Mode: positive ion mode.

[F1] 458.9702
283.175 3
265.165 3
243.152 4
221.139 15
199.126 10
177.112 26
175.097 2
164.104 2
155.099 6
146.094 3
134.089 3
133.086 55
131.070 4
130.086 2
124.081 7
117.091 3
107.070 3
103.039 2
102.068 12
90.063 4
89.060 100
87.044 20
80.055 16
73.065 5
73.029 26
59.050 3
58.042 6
By mass alone: 89.060 C4H9O2+, 87.044 C4H7O2+, 73.065 C4H9O+, 73.029 C3H5O2+. Often a marker: 89.060 (polyethylene glycol unit); isomers are possible. Formula: undetermined. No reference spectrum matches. The spectrum may be mixed. tR 562 s. Collision energy 30.

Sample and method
MS platform: Thermo Scientific Q Exactive Plus
MassIVE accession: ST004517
